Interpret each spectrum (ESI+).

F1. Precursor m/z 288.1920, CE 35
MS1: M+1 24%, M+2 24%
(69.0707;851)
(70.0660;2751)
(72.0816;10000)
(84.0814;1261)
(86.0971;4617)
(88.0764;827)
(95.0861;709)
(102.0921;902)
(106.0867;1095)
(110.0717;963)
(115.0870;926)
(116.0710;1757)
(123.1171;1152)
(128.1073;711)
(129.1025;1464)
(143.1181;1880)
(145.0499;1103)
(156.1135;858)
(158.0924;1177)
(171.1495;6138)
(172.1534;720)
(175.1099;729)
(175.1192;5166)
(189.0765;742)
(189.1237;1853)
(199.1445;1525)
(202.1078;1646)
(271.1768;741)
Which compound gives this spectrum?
Best ion formula, uncertain: C13H26N3O4+. Observed at 2.7 min.
Chance of each structure for C13H25N3O4 [M+H]+: 0.04 Val-Ala-Val, CC(NC(=O)C(N)C(C)C)C(=O)NC(C(=O)O)C(C)C; 0.03 CCCC(NC(=O)C(C)NC(=O)C(N)C(C)C)C(=O)O (in silico); 0.03 Val-Val-Ala, CC(NC(=O)C(NC(=O)C(N)C(C)C)C(C)C)C(=O)O; 0.90 something else
Fragment ions: 69.0707 C5H9+; 70.0660 C4H8N+; 72.0816 C4H10N+; 84.0814 C5H10N+; 86.0971 C5H12N+; 88.0764 C4H10NO+; 95.0861 C7H11+ (loss of C6H15N3O4); 102.0921 C5H12NO+ (loss of C8H14N2O3); 106.0867 C4H12NO2+ (loss of C9H14N2O2); 110.0717 C5H8N3+ (loss of C8H18O4); 115.0870 C5H11N2O+ (loss of C8H15NO3); 116.0710 C5H10NO2+ (loss of C8H16N2O2); 123.1171 C9H15+ (loss of C4H11N3O4); 128.1073 C7H14NO+ (loss of C6H12N2O3); 129.1025 C6H13N2O+ (loss of C7H13NO3); 143.1181 C7H15N2O+ (loss of C6H11NO3); 145.0499 C6H9O4+ (loss of C7H17N3); 156.1135 C7H14N3O+ (loss of C6H12O3); 158.0924 C6H12N3O2+ (loss of C7H14O2); 171.1495 C9H19N2O+ (loss of C4H7NO3); 189.1237 C8H17N2O3+ (loss of C5H9NO); 199.1445 C10H19N2O2+ (loss of C3H7NO2); 202.1078 C9H16NO4+ (loss of C4H10N2)

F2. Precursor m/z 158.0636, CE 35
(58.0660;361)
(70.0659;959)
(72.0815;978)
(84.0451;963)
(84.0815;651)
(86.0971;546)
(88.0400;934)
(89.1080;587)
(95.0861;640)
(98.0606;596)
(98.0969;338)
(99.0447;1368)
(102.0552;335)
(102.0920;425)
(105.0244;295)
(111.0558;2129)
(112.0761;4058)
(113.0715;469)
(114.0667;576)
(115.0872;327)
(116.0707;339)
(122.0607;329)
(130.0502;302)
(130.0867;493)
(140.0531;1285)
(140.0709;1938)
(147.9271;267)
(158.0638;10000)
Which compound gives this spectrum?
Mass differences fit H2O to 140.0531. Low-mass fragments fit 112.0761 C6H10NO+, 98.0969 C6H12N+, 98.0606 C5H8NO+, 95.0861 C7H11+, 86.0971 C5H12N+, 84.0815 C5H10N+, 84.0451 C4H6NO+, 72.0815 C4H10N+, 70.0659 C4H8N+. Commonly read as 84.0815 (lysine or pipecolate immonium), 84.0451 (glutamate or glutamine fragment), 70.0659 (proline immonium), though other structures fit. The spectrum may be mixed. Observed at 2.8 min.

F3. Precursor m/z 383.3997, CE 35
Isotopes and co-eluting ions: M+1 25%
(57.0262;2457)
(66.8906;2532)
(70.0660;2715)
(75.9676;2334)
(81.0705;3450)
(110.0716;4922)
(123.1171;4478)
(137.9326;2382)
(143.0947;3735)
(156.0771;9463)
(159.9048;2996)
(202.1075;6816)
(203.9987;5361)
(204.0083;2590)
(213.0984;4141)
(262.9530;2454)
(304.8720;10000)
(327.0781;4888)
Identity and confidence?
Best ion formula, uncertain: C24H51N2O+. Another ion of the same compound would help confirm this. Much of the strong signal is not assigned to this ion. Observed at 2.8 min.

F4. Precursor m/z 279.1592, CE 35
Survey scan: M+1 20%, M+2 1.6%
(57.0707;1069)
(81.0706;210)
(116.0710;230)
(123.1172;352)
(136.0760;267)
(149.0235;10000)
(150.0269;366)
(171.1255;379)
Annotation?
Ion C16H23O4+, likely [M+H]+ of C16H22O4; structure open. Class: Benzene and substituted derivatives. Observed at 2.8 min.
Chance of each structure for C16H22O4 [M+H]+: 0.30 Dibutyl phthalate, CCCCOC(=O)c1ccccc1C(=O)OCCCC; 0.08 Diisobutyl phthalate, CC(C)COC(=O)c1ccccc1C(=O)OCC(C)C; 0.62 something else
Fragment ions: 57.0707 C4H9+; 149.0235 C8H5O3+ (loss of C8H18O)

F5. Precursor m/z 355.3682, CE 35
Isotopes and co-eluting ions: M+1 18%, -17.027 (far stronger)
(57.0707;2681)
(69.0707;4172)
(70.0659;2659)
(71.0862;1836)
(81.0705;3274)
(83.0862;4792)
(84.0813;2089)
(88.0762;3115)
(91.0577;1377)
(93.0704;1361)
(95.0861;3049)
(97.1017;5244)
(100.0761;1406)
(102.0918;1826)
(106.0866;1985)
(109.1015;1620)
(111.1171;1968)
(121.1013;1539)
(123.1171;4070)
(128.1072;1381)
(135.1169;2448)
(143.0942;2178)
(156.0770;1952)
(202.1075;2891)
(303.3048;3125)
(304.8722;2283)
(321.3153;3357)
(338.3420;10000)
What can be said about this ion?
Ion C22H47N2O+, likely [M+NH4]+ of C22H43NO; structure open. Observed at 2.8 min.
Fragment ions: 57.0707 C4H9+; 69.0707 C5H9+; 70.0659 C4H8N+; 71.0862 C5H11+; 81.0705 C6H9+; 83.0862 C6H11+; 84.0813 C5H10N+; 88.0762 C4H10NO+; 93.0704 C7H9+; 95.0861 C7H11+; 97.1017 C7H13+; 100.0761 C5H10NO+; 102.0918 C5H12NO+; 109.1015 C8H13+; 111.1171 C8H15+; 121.1013 C9H13+; 123.1171 C9H15+; 128.1072 C7H14NO+; 135.1169 C10H15+; 338.3420 C22H44NO+ (loss of NH3)

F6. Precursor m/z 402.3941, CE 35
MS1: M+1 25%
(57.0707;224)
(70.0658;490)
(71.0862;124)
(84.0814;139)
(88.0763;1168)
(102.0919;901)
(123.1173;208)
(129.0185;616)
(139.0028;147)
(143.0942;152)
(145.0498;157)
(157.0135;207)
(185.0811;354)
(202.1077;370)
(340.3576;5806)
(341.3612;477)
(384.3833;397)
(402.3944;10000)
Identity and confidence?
Ion C24H52NO3+, likely [M+H]+ of C24H51NO3; structure open. Observed at 2.8 min.
Chance of each structure for C24H51NO3 [M+H]+: 0.29 2-[2-(2-hydroxyethoxy)ethyl-octadecylamino]ethanol, CCCCCCCCCCCCCCCCCCN(CCO)CCOCCO; 0.71 something else
Fragment ions: 70.0658 C4H8N+; 88.0763 C4H10NO+; 102.0919 C5H12NO+; 340.3576 C22H46NO+ (loss of C2H6O2); 402.3944 precursor

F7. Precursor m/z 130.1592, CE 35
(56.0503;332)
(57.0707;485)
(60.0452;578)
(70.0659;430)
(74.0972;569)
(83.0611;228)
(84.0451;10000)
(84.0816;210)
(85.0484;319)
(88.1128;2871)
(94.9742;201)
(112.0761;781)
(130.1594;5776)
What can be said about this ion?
Composition C8H20N+; not identified further. The spectrum may be mixed. Observed at 2.8 min.

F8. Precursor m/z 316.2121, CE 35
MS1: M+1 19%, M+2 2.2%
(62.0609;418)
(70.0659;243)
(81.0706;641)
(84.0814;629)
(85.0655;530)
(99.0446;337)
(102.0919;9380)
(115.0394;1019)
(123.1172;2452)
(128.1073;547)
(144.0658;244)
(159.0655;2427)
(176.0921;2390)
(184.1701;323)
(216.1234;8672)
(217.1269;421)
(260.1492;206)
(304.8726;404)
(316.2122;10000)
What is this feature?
Tentatively COC(=O)CCC(=O)OCCN1C(C)(C)CC(O)CC1(C)C (C16H29NO5, [M+H]+). Class: Fatty Acyls. Observed at 2.8 min.
Chance of each structure for C16H29NO5 [M+H]+: 0.62 COC(=O)CCC(=O)OCCN1C(C)(C)CC(O)CC1(C)C; 0.07 C=C(CC(=O)OC)OOCCN1C(C)(C)CC(O)CC1(C)C; 0.05 COC(=O)CCC(=O)OCCN1C(C)(C)CCC(O)C1(C)C; 0.26 something else
Fragment ions: 62.0609 C2H8NO+; 81.0706 C6H9+; 84.0814 C5H10N+; 85.0655 C5H9O+; 102.0919 C5H12NO+; 115.0394 C5H7O3+; 123.1172 C9H15+ (loss of C7H15NO5); 128.1073 C7H14NO+ (loss of C9H16O4); 159.0655 C7H11O4+ (loss of C9H19NO); 176.0921 C7H14NO4+ (loss of C9H16O); 216.1234 C10H18NO4+ (loss of C6H12O); 316.2122 precursor

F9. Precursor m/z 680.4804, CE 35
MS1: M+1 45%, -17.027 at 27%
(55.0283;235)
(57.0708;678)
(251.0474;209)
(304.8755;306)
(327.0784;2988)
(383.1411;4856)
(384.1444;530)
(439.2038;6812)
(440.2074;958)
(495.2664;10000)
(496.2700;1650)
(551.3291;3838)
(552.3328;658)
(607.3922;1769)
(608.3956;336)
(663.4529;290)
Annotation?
Likely Tris(2,4-di-tert-butylphenyl)phosphate, CC(C)(C)c1ccc(OP(=O)(Oc2ccc(C(C)(C)C)cc2C(C)(C)C)Oc2ccc(C(C)(C)C)cc2C(C)(C)C)c(C(C)(C)C)c1 (C42H63O4P, [M+NH4]+). Class: Organic phosphoric acids and derivatives. Observed at 2.8 min.
Chance of each structure for C42H63O4P [M+NH4]+: 0.85 Tris(2,4-di-tert-butylphenyl)phosphate, CC(C)(C)c1ccc(OP(=O)(Oc2ccc(C(C)(C)C)cc2C(C)(C)C)Oc2ccc(C(C)(C)C)cc2C(C)(C)C)c(C(C)(C)C)c1; 0.15 something else
Fragment ions: 57.0708 C4H9+ from *C(C)(C)C; 327.0784 C18H16O4P+; 383.1411 C22H24O4P+; 439.2038 C26H32O4P+; 495.2664 C30H40O4P+ (loss of C12H27N); 551.3291 C34H48O4P+ (loss of C8H19N); 607.3922 C38H56O4P+ (loss of C4H11N)

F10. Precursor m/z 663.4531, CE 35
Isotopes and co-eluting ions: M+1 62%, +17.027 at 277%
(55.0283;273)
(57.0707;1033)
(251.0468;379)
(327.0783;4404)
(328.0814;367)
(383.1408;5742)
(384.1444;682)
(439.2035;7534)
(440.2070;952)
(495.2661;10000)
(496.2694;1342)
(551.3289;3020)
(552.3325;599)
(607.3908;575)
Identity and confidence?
Likely Tris(2,4-di-tert-butylphenyl)phosphate, CC(C)(C)c1ccc(OP(=O)(Oc2ccc(C(C)(C)C)cc2C(C)(C)C)Oc2ccc(C(C)(C)C)cc2C(C)(C)C)c(C(C)(C)C)c1 or a close isomer (C42H63O4P, [M+H]+). Class: Organic phosphoric acids and derivatives. Observed at 2.8 min.
Chance of each structure for C42H63O4P [M+H]+: 0.38 Tris(2,4-di-tert-butylphenyl)phosphate, CC(C)(C)c1ccc(OP(=O)(Oc2ccc(C(C)(C)C)cc2C(C)(C)C)Oc2ccc(C(C)(C)C)cc2C(C)(C)C)c(C(C)(C)C)c1; 0.05 tris(3,5-ditert-butylphenyl) phosphate, CC(C)(C)c1cc(OP(=O)(Oc2cc(C(C)(C)C)cc(C(C)(C)C)c2)Oc2cc(C(C)(C)C)cc(C(C)(C)C)c2)cc(C(C)(C)C)c1; 0.05 tris[2-(2,4,4-trimethylpentan-2-yl)phenyl] phosphate, CC(C)(C)CC(C)(C)c1ccccc1OP(=O)(Oc1ccccc1C(C)(C)CC(C)(C)C)Oc1ccccc1C(C)(C)CC(C)(C)C; 0.52 something else
Fragment ions: 57.0707 C4H9+; 327.0783 C18H16O4P+; 495.2661 C30H40O4P+ (loss of C12H24); 551.3289 C34H48O4P+ (loss of C8H16)

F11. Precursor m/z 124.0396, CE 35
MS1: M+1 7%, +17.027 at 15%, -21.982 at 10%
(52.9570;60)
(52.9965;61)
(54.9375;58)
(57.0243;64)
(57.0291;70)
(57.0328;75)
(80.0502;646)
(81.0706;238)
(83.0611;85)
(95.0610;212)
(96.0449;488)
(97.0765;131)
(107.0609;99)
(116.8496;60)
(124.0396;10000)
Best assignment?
Tentatively nicotinic acid, O=C(O)c1cccnc1 (C6H5NO2, [M+H]+). Class: Pyridines and derivatives. Observed at 2.9 min.
Chance of each structure for C6H5NO2 [M+H]+: 0.55 nicotinic acid, O=C(O)c1cccnc1; 0.16 Isonicotinic acid, O=C(O)c1ccncc1; 0.03 1H-azepine-2,5-dione, O=c1cc[nH]c(=O)cc1; 0.26 something else
Fragment ions: 57.0328 C3H5O+ (loss of C3HNO); 80.0502 C5H6N+ (loss of CO2); 96.0449 C5H6NO+ (loss of CO); 124.0396 precursor

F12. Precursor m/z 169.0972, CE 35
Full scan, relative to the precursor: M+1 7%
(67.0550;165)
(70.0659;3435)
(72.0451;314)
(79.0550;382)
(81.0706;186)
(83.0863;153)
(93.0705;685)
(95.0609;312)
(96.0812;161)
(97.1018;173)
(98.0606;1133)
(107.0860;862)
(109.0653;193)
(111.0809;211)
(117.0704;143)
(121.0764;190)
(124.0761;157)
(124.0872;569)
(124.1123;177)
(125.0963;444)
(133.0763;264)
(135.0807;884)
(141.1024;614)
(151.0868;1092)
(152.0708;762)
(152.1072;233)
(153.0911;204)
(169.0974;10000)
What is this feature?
Tentatively Cyclo(-Ala-Pro), CC1N=C(O)C2CCCN2C1=O (C8H12N2O2, [M+H]+). Observed at 2.9 min.
Chance of each structure for C8H12N2O2 [M+H]+: 0.63 Cyclo(-Ala-Pro), CC1N=C(O)C2CCCN2C1=O; 0.04 N-prop-2-enoylpyrrolidine-2-carboxamide, C=CC(=O)NC(=O)C1CCCN1; 0.33 something else
Fragment ions: 67.0550 C5H7+ (loss of C3H6N2O2); 70.0659 C4H8N+ (loss of C4H5NO2); 72.0451 C3H6NO+ (loss of C5H7NO); 79.0550 C6H7+ (loss of C2H6N2O2); 81.0706 C6H9+ (loss of C2H4N2O2); 83.0863 C6H11+ (loss of C2H2N2O2); 93.0705 C7H9+ (loss of CH4N2O2); 95.0609 C5H7N2+ (loss of C3H6O2); 96.0812 C6H10N+ (loss of C2H3NO2); 97.1018 C7H13+ (loss of CN2O2); 98.0606 C5H8NO+ (loss of C3H5NO); 109.0653 C7H9O+ (loss of CH4N2O); 111.0809 C7H11O+ (loss of CH2N2O); 121.0764 C7H9N2+ (loss of CH4O2); 124.0761 C7H10NO+ (loss of CH3NO); 133.0763 C8H9N2+ (loss of 2 H2O); 141.1024 C7H13N2O+ (loss of CO); 151.0868 C8H11N2O+ (loss of H2O); 152.0708 C8H10NO2+ (loss of NH3); 169.0974 precursor

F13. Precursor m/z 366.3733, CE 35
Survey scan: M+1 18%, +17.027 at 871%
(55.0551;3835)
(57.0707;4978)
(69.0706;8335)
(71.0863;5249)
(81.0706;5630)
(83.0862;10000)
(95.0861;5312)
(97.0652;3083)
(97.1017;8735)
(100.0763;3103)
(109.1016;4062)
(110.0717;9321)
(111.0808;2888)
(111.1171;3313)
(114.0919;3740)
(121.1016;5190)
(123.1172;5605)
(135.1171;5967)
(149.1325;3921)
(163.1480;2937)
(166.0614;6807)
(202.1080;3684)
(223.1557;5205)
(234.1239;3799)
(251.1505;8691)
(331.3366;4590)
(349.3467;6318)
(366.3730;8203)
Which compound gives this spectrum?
A weak lead: FA 24:1 amide, C24H47NO, [M+H]+. Observed at 2.9 min.
Fragment ions: 55.0551 C4H7+; 57.0707 C4H9+; 69.0706 C5H9+; 71.0863 C5H11+; 81.0706 C6H9+; 83.0862 C6H11+; 95.0861 C7H11+; 97.0652 C6H9O+; 97.1017 C7H13+; 100.0763 C5H10NO+; 109.1016 C8H13+; 111.0808 C7H11O+; 111.1171 C8H15+; 114.0919 C6H12NO+; 121.1016 C9H13+; 123.1172 C9H15+; 135.1171 C10H15+; 149.1325 C11H17+; 163.1480 C12H19+; 331.3366 C24H43+ (loss of H2O + NH3); 349.3467 C24H45O+ (loss of NH3); 366.3730 precursor

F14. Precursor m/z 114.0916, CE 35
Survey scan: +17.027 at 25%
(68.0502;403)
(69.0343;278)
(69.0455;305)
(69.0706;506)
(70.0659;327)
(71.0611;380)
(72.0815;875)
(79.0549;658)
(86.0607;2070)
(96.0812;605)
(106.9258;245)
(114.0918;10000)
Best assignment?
Composition C6H12NO+; not identified further. A better scan would help confirm this. Observed at 2.9 min.
Fragment ions: 68.0502 C4H6N+ (loss of C2H6O); 69.0343 C4H5O+ (loss of C2H7N); 69.0706 C5H9+ (loss of CH3NO); 70.0659 C4H8N+ (loss of C2H4O); 72.0815 C4H10N+ (loss of C2H2O); 79.0549 C6H7+ (loss of H2O + NH3); 86.0607 C4H8NO+ (loss of C2H4); 96.0812 C6H10N+ (loss of H2O); 114.0918 precursor

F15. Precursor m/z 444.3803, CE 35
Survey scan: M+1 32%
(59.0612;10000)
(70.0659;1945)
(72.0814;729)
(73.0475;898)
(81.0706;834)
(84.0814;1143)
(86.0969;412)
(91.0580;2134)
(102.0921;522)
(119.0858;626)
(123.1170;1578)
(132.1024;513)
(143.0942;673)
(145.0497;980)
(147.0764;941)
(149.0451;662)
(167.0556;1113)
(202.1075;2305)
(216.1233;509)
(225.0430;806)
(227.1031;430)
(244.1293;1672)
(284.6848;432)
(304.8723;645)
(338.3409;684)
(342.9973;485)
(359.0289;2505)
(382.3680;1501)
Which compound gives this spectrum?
Low-mass fragments fit 149.0451 C5H9O5+, 132.1024 C6H14NO2+, 123.1170 C9H15+, 119.0858 C9H11+, 102.0921 C5H12NO+, 84.0814 C5H10N+, 81.0706 C6H9+, 72.0814 C4H10N+, 70.0659 C4H8N+. Commonly read as 70.0659 (proline immonium), though other structures fit. Observed at 3.0 min.

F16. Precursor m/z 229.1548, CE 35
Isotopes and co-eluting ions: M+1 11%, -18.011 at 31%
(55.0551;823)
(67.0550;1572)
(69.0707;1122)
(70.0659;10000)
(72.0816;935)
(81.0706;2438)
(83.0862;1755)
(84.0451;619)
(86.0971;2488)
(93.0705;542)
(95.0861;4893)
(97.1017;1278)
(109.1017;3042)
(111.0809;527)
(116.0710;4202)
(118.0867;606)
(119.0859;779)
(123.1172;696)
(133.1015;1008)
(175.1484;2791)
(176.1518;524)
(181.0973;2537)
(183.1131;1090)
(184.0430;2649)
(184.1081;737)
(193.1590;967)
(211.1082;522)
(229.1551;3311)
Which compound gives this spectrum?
Best ion formula, uncertain: C11H21N2O3+. Class: Carboxylic acids and derivatives. Observed at 3.3 min.
Fragment ions: 55.0551 C4H7+ (loss of C7H14N2O3); 67.0550 C5H7+ (loss of C6H14N2O3); 69.0707 C5H9+ (loss of C6H12N2O3); 70.0659 C4H8N+ (loss of C7H13NO3); 72.0816 C4H10N+ (loss of C7H11NO3); 81.0706 C6H9+ (loss of C5H12N2O3); 83.0862 C6H11+ (loss of C5H10N2O3); 84.0451 C4H6NO+ (loss of C7H15NO2); 86.0971 C5H12N+ (loss of C6H9NO3); 93.0705 C7H9+ (loss of C4H12N2O3); 95.0861 C7H11+ (loss of C4H10N2O3); 97.1017 C7H13+ (loss of C4H8N2O3); 109.1017 C8H13+ (loss of C3H8N2O3); 111.0809 C7H11O+ (loss of C4H10N2O2); 116.0710 C5H10NO2+ (loss of C6H11NO); 118.0867 C5H12NO2+ (loss of C6H9NO); 119.0859 C9H11+ (loss of C2H10N2O3); 123.1172 C9H15+ (loss of C2H6N2O3); 133.1015 C10H13+ (loss of CH8N2O3); 181.0973 C9H13N2O2+ (loss of C2H8O); 183.1131 C9H15N2O2+ (loss of C2H6O); 229.1551 precursor

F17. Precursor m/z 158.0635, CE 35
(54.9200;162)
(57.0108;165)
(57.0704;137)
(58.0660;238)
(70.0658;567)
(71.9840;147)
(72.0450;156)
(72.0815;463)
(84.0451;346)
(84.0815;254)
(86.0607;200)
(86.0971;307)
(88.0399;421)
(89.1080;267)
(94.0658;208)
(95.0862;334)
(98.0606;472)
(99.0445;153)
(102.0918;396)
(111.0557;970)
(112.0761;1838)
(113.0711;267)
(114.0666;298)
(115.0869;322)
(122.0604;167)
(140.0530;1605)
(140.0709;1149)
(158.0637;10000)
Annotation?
Ion C7H12NOS+, likely [M+H]+ of C7H11NOS; structure open. The spectrum may be mixed. Observed at 3.5 min.
Fragment ions: 57.0704 C4H9+ (loss of C3H3NOS); 58.0660 C3H8N+ (loss of C4H4OS); 70.0658 C4H8N+ (loss of C3H4OS); 72.0450 C3H6NO+ (loss of C4H6S); 72.0815 C4H10N+ (loss of C3H2OS); 84.0451 C4H6NO+ (loss of C3H6S); 84.0815 C5H10N+ (loss of C2H2OS); 86.0607 C4H8NO+ (loss of C3H4S); 86.0971 C5H12N+ (loss of C2OS); 94.0658 C6H8N+ (loss of CH4OS); 95.0862 C7H11+ (loss of HNOS); 98.0606 C5H8NO+ (loss of C2H4S); 112.0761 C6H10NO+ (loss of CH2S); 122.0604 C7H8NO+ (loss of H4S); 140.0530 C7H10NS+ (loss of H2O); 158.0637 precursor

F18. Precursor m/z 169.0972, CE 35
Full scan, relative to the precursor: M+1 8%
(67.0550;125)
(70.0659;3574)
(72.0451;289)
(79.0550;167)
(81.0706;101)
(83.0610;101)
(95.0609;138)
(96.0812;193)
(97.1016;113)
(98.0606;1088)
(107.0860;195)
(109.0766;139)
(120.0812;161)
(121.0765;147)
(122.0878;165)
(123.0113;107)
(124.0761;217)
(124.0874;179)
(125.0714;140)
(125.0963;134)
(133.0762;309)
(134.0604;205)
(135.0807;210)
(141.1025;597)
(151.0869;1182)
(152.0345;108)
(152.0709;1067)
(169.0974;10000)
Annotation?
Tentatively Cyclo(-Ala-Pro), CC1N=C(O)C2CCCN2C1=O (C8H12N2O2, [M+H]+). Observed at 3.5 min.
Chance of each structure for C8H12N2O2 [M+H]+: 0.65 Cyclo(-Ala-Pro), CC1N=C(O)C2CCCN2C1=O; 0.04 N-prop-2-enoylpyrrolidine-2-carboxamide, C=CC(=O)NC(=O)C1CCCN1; 0.31 something else
Fragment ions: 70.0659 C4H8N+ (loss of C4H5NO2); 72.0451 C3H6NO+ (loss of C5H7NO); 79.0550 C6H7+ (loss of C2H6N2O2); 96.0812 C6H10N+ (loss of C2H3NO2); 98.0606 C5H8NO+ (loss of C3H5NO); 121.0765 C7H9N2+ (loss of CH4O2); 124.0761 C7H10NO+ (loss of CH3NO); 133.0762 C8H9N2+ (loss of 2 H2O); 134.0604 C8H8NO+ (loss of H2O + NH3); 141.1025 C7H13N2O+ (loss of CO); 151.0869 C8H11N2O+ (loss of H2O); 152.0709 C8H10NO2+ (loss of NH3); 169.0974 precursor

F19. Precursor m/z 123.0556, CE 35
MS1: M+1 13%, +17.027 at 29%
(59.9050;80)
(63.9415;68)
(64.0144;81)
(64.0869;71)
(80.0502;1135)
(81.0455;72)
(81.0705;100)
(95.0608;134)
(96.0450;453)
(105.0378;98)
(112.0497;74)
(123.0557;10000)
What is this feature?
[M+H]+ of C6H6N2O; a weak lead is Nicotinamide, NC(=O)c1cccnc1 or something close to it. Class: Pyridines and derivatives. Observed at 3.5 min.
Chance of each structure for C6H6N2O [M+H]+: 0.45 Nicotinamide, NC(=O)c1cccnc1; 0.04 Isonicotinamide, NC(=O)c1ccncc1; 0.51 something else
Fragment ions: 80.0502 C5H6N+ (loss of HNCO); 81.0455 C4H5N2+ (loss of C2H2O); 95.0608 C5H7N2+ (loss of CO); 96.0450 C5H6NO+ (loss of HCN); 123.0557 precursor

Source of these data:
Organism: Bacteroides thetaiotaomicron
Instrument: Thermo Q-Exactive HF
This injection: material: microbial cells; strain: ATCC 29148; time: 24 h; treatment: 13C-labelled inulin tracer; method: HILIC-HRMS
Data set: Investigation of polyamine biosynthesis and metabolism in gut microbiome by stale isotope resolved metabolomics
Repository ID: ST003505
